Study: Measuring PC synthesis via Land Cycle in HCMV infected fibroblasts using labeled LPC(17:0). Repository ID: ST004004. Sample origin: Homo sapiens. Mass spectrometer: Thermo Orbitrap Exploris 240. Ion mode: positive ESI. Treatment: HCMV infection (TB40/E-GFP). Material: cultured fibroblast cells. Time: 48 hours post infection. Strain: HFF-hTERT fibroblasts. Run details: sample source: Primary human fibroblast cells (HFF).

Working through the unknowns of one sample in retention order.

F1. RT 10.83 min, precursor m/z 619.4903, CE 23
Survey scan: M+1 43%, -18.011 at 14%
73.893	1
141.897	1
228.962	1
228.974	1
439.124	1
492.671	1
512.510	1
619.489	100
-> Composition C36H68NaO6+; not identified further. This ion alone may not settle the call.

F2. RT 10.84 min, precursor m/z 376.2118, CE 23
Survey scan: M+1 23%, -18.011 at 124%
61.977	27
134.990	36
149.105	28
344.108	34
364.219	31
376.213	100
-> Ion formula probably C21H30NO5+. A better scan would help confirm this.

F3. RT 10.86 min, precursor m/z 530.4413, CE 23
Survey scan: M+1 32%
77.987	21
188.008	20
228.971	32
266.175	100	C15H24NO3+
-> Ion formula probably C30H60NO6+. A better scan would help confirm this.

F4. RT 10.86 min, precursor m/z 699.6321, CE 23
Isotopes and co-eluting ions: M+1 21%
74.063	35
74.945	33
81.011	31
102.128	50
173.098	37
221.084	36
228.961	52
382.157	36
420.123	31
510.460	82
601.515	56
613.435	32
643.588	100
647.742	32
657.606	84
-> Composition C42H84NO6+; not identified further. The selected precursor is its M+1 isotope peak.

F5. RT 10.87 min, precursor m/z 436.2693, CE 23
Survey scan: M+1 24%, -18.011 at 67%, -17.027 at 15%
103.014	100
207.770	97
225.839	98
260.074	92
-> Ion formula probably C24H38NO6+. A better scan would help confirm this. Some main peaks are unassigned, so the spectrum may be mixed.

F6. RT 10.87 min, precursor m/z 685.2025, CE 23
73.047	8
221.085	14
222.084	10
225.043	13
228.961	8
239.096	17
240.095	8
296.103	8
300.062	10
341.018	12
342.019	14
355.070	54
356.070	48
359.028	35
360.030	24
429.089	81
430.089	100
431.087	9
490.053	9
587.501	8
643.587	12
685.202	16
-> Likely siloxane background ion. The spectrum may be mixed.

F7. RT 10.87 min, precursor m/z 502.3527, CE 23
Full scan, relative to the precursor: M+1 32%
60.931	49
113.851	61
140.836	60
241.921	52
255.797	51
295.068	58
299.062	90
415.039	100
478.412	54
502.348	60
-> Likely siloxane background ion. A better scan would help confirm this.

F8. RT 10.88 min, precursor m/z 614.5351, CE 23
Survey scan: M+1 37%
90.063	15
202.090	30
228.966	37
302.178	18
357.069	18
389.023	22
397.331	48	C24H45O4+
415.258	19
425.362	100	C26H49O4+ (loss of C10H23NO2)
429.766	18
453.394	54	C28H53O4+ (loss of C8H19NO2)
549.476	18	C34H63NO4+•
-> Ion formula probably C36H72NO6+.

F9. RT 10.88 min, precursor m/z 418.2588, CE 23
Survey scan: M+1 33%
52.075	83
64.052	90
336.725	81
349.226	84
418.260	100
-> Ion formula probably C24H36NO5+. This ion alone may not settle the call.

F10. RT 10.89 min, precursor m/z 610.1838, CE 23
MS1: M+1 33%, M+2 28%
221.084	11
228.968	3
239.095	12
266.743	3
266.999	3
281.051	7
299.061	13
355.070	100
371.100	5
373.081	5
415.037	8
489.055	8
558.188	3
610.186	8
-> Likely siloxane background ion.

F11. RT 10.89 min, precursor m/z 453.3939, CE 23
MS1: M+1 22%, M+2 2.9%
57.070	4	C4H9+
69.914	1
71.085	3	C5H11+
81.070	6	C6H9+
85.101	3	C6H13+
89.060	2
95.086	3	C7H11+
99.080	1	C6H11O+
127.112	3	C8H15O+
155.143	3	C10H19O+
183.174	4	C12H23O+
306.001	1
323.149	1
365.902	1
389.127	1
439.718	1
453.393	100	C28H53O4+ precursor
-> Ion formula probably C28H53O4+.

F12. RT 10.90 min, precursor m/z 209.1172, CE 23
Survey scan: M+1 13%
135.080	71	C9H11O+ (loss of C3H6O2)
149.023	3
209.117	100	C12H17O3+ precursor
-> C12H17O3+; most likely C12H16O3 as [M+H]+. No structure assigned.

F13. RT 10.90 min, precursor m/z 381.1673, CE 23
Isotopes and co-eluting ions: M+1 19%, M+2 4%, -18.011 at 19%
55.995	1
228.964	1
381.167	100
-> Ion formula probably C21H26NaO5+. This ion alone may not settle the call.

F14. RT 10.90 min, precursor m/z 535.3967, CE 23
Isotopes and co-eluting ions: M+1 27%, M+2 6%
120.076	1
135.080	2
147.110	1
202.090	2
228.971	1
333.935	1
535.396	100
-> Ion formula probably C30H56NaO6+. This ion alone may not settle the call.

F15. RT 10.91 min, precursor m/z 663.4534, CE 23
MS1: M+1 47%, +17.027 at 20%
380.352	6
381.356	5
495.266	20	C30H40O4P+ (loss of C12H24)
551.328	74	C34H48O4P+ (loss of C8H16)
552.332	3
607.391	100	C38H56O4P+ (loss of C4H8)
608.394	4
645.597	2
663.453	36	C42H64O4P+ precursor
-> [M+H]+ of C42H63O4P, probably Tris(2,4-di-tert-butylphenyl)phosphate, CC(C)(C)c1ccc(OP(=O)(Oc2ccc(C(C)(C)C)cc2C(C)(C)C)Oc2ccc(C(C)(C)C)cc2C(C)(C)C)c(C(C)(C)C)c1. Likely class: Organic phosphoric acids and derivatives.
Structure candidates for C42H63O4P [M+H]+, most likely first: Tris(2,4-di-tert-butylphenyl)phosphate, CC(C)(C)c1ccc(OP(=O)(Oc2ccc(C(C)(C)C)cc2C(C)(C)C)Oc2ccc(C(C)(C)C)cc2C(C)(C)C)c(C(C)(C)C)c1: 0.78; none of these: 0.22

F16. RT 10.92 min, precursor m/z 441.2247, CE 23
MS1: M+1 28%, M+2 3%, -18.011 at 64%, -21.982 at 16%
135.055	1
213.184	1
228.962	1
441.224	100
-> Ion formula probably C24H34NaO6+. This ion alone may not settle the call.

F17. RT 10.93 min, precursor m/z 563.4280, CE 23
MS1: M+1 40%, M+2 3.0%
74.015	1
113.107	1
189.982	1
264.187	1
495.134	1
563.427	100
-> Ion formula probably C32H60NaO6+. A better scan would help confirm this.

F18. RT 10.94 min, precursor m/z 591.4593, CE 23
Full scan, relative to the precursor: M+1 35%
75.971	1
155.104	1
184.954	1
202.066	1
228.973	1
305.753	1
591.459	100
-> Composition C34H64NaO6+; not identified further. This ion alone may not settle the call.

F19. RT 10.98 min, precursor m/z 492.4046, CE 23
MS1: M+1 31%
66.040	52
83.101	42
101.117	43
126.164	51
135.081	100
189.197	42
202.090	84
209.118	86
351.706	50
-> Ion formula probably C30H54NO4+. Some main peaks are unassigned, so the spectrum may be mixed.

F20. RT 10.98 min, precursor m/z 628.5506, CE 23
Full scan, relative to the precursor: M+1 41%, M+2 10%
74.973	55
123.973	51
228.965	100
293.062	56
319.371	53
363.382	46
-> Ion formula probably C37H74NO6+. A better scan would help confirm this. Some main peaks are unassigned, so the spectrum may be mixed.

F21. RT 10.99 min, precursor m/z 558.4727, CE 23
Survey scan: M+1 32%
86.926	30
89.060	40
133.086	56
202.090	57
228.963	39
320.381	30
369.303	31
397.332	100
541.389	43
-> Ion formula probably C32H64NO6+. A better scan would help confirm this.

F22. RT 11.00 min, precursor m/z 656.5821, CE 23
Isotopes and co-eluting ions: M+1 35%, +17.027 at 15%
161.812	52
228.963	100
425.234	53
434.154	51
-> Ion formula probably C39H78NO6+. Some main peaks are unassigned, so the spectrum may be mixed.
